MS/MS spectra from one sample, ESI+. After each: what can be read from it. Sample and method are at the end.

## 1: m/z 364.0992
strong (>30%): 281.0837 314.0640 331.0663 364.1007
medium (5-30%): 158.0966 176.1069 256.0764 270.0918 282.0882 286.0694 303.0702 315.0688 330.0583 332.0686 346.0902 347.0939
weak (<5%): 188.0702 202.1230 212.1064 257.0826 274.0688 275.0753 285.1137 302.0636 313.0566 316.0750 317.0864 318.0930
Likely formula C21H17NO3S ([M+H]+, ion C21H18NO3S+). RT 9.6 min.
Peak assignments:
  364.1007: C21H18NO3S+ (precursor)
  346.0902: C21H16NO2S+
  331.0663: C20H13NO2S+•
  330.0583: C20H12NO2S+
  318.0930: C20H16NOS+
  314.0640: C20H12NOS+
  303.0702: C19H13NOS+•
  302.0636: C19H12NOS+
  281.0837: C20H11NO+•
  274.0688: C18H12NS+
  270.0918: C19H12NO+
  257.0826: C18H11NO+•
  212.1064: C14H14NO+
  188.0702: C11H10NO2+
  158.0966: C11H12N+

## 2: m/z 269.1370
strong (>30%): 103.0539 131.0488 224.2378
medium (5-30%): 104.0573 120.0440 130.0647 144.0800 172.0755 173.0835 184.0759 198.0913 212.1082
Low-mass fragments fit 144.0800 C10H10N+, 130.0647 C9H8N+, 103.0539 C8H7+. No confident formula. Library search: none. RT 9.7 min.

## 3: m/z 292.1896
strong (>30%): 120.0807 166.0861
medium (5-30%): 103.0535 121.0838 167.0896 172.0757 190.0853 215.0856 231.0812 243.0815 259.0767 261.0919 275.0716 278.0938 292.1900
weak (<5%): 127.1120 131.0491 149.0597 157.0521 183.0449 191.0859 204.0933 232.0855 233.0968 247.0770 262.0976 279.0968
Tentatively Phe-C8:0, CCCCCCCC(=O)NC(Cc1ccccc1)C(=O)O (C17H25NO3, [M+H]+). RT 9.7 min.
Possible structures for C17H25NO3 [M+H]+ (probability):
  Phe-C8:0, CCCCCCCC(=O)NC(Cc1ccccc1)C(=O)O 67%
  something else 33%
Peak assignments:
  292.1900: C17H26NO3+ (precursor)
  190.0853: C11H12NO2+
  166.0861: C9H12NO2+
  127.1120: C8H15O+
  120.0807: C8H10N+
  103.0535: C8H7+

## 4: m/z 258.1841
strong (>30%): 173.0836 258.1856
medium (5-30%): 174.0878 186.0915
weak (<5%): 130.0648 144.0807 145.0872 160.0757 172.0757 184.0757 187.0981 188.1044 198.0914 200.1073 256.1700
[M+H]+ of C17H23NO, probably HMHQ, CCCCCCCc1[nH]c2ccccc2c(=O)c1C. Likely class: Quinolines and derivatives. RT 9.8 min.
Possible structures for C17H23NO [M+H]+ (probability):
  HMHQ, CCCCCCCc1[nH]c2ccccc2c(=O)c1C 83%
  something else 17%
Peak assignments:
  258.1856: C17H24NO+ (precursor)
  186.0915: C12H12NO+ (piece *CCc1[nH]c2ccccc2c(=O)c1C)
  173.0836: C11H11NO+•
  144.0807: C10H10N+

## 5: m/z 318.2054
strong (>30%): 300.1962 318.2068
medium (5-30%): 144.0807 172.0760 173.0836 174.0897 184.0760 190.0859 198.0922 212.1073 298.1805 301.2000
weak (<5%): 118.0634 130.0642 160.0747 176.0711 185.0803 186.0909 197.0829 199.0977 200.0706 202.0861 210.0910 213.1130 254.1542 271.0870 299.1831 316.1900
Precursor loses H2O to 300.1962. Candidate ion formulas, none certain: C19H28NO3+ (53% of fragment height). If right, neutral C19H27NO3, [M+H]+. If C19H28NO3+: peaks explained: 300.1962 C19H26NO2+, 202.0861 C12H12NO2+, 190.0859 C11H12NO2+, 186.0909 C12H12NO+, 176.0711 C10H10NO2+, 172.0760 C11H10NO+, 160.0747 C10H10NO+, 144.0807 C10H10N+. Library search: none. RT 9.8 min.

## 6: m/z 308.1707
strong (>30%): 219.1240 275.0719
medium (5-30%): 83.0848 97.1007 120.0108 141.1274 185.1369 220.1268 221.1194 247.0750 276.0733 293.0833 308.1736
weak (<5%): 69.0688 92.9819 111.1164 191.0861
Tentative composition C14H30NO2S2+. RT 9.9 min.
Peak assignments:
  308.1736: C14H30NO2S2+ (precursor)
  219.1240: C11H23S2+
  141.1274: C9H17O+
  120.0108: C3H6NO2S+
  111.1164: C8H15+
  97.1007: C7H13+
  92.9819: C2H5S2+
  83.0848: C6H11+
  69.0688: C5H9+

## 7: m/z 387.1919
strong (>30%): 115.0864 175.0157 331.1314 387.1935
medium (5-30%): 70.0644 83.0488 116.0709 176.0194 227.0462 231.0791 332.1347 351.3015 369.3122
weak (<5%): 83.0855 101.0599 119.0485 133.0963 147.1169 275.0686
Low-mass fragments fit 116.0709 C5H10NO2+, 115.0864 C5H11N2O+, 83.0488 C5H7O+, 70.0644 C4H8N+. Possible markers: 70.0644 (proline immonium). No confident formula. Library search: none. RT 10.0 min.

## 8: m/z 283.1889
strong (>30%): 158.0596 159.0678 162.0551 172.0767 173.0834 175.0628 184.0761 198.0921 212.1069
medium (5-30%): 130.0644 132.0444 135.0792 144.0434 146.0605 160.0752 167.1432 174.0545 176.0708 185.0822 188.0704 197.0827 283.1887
Low-mass fragments fit 167.1432 C11H19O+, 130.0644 C9H8N+. Possible markers: 130.0644 (indole methylene). No confident formula. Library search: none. RT 10.3 min.

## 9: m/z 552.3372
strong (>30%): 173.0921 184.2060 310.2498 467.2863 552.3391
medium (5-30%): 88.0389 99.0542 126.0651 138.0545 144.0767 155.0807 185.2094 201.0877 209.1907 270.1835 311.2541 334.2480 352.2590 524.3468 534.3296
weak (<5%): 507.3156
Tentative composition C27H46N5O7+. RT 10.3 min.
Peak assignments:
  552.3391: C27H46N5O7+ (precursor)
  534.3296: C27H44N5O6+
  507.3156: C26H43N4O6+
  467.2863: C23H39N4O6+
  352.2590: C19H34N3O3+
  334.2480: C19H32N3O2+
  184.2060: C12H26N+
  173.0921: C7H13N2O3+
  155.0807: C7H11N2O2+
  144.0767: C5H10N3O2+
  138.0545: C7H8NO2+
  126.0651: C5H8N3O+
  88.0389: C3H6NO2+

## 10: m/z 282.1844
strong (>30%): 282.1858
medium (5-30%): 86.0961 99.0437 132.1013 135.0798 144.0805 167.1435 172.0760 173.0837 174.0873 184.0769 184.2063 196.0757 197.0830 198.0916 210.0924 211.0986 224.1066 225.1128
Low-mass fragments fit 144.0805 C10H10N+, 86.0961 C5H12N+. Possible markers: 86.0961 (leucine or isoleucine immonium). No confident formula. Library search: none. RT 10.5 min.

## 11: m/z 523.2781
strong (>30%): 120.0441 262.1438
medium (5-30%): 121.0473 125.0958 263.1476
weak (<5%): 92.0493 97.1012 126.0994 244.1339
Tentative composition C30H39N2O6+. Likely class: Benzene and substituted derivatives. RT 10.7 min.
Peak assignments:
  262.1438: C15H20NO3+
  125.0958: C8H13O+
  120.0441: C7H6NO+

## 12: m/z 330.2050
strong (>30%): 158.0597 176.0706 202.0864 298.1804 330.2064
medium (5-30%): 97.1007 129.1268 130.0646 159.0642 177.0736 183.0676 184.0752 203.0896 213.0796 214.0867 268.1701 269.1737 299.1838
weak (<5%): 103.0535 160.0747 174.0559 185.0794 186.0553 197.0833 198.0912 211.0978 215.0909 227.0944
Likely formula C20H27NO3 ([M+H]+, ion C20H28NO3+). RT 10.7 min.
Peak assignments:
  330.2064: C20H28NO3+ (precursor)
  298.1804: C19H24NO2+
  268.1701: C18H22NO+
  214.0867: C13H12NO2+
  202.0864: C12H12NO2+
  198.0912: C13H12NO+
  184.0752: C12H10NO+
  183.0676: C12H9NO+•
  176.0706: C10H10NO2+
  158.0597: C10H8NO+
  130.0646: C9H8N+
  129.1268: C8H17O+
  97.1007: C7H13+

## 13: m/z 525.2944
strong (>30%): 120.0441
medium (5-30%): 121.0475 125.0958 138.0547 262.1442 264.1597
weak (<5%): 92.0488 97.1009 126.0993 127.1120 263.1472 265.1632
Low-mass fragments fit 138.0547 C7H8NO2+, 125.0958 C8H13O+. No confident formula. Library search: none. RT 10.8 min.

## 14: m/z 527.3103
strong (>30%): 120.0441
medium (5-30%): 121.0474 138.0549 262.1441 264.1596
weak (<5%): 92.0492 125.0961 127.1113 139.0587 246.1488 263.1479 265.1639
Tentative composition C30H43N2O6+. RT 10.9 min.
Possible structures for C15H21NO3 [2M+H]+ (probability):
  N-octanoylanthranilic acid, CCCCCCCC(=O)Nc1ccccc1C(=O)O 26%
  octanoyl 2-aminobenzoate, CCCCCCCC(=O)OC(=O)c1ccccc1N 5%
  something else 69%
Peak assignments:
  264.1596: C15H22NO3+
  262.1441: C15H20NO3+
  138.0549: C7H8NO2+
  125.0961: C8H13O+
  120.0441: C7H6NO+

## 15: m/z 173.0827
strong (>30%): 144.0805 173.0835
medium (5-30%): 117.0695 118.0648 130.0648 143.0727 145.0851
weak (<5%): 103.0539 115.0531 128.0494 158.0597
Precursor loses CH2O to 143.0727. Low-mass fragments fit 144.0805 C10H10N+, 130.0648 C9H8N+, 118.0648 C8H8N+, 117.0695 C9H9+, 103.0539 C8H7+. Possible markers: 130.0648 (indole methylene). No confident formula. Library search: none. RT 11.0 min.

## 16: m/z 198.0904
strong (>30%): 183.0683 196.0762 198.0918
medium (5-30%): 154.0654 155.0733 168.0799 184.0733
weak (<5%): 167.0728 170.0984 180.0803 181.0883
Likely formula C13H11NO ([M+H]+, ion C13H12NO+). RT 11.0 min.
Peak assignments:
  198.0918: C13H12NO+ (precursor)
  183.0683: C12H9NO+•
  180.0803: C13H10N+
  168.0799: C12H10N+
  155.0733: C11H9N+•
  154.0654: C11H8N+

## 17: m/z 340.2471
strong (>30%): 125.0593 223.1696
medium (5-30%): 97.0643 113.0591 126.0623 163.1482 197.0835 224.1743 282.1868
Likely formula C19H30O4 ([M+NH4]+, ion C19H34NO4+). RT 11.4 min.
Peak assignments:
  223.1696: C14H23O2+
  163.1482: C12H19+
  125.0593: C7H9O2+
  113.0591: C6H9O2+
  97.0643: C6H9O+

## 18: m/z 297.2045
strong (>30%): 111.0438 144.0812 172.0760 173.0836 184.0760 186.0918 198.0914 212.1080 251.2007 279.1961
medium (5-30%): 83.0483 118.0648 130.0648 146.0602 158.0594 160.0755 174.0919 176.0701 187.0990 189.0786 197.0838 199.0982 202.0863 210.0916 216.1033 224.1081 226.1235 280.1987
Precursor loses CH2O2 to 251.2007. Low-mass fragments fit 130.0648 C9H8N+, 118.0648 C8H8N+, 111.0438 C6H7O2+. Possible markers: 130.0648 (indole methylene). No confident formula. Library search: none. RT 11.4 min.

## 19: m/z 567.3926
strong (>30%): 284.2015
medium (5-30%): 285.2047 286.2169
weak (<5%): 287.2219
Tentative composition C38H51N2O2+. RT 11.5 min.
Peak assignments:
  286.2169: C19H28NO+
  284.2015: C19H26NO+

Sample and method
Source: Burkholderia thailandensis
Instrument: impact II
Run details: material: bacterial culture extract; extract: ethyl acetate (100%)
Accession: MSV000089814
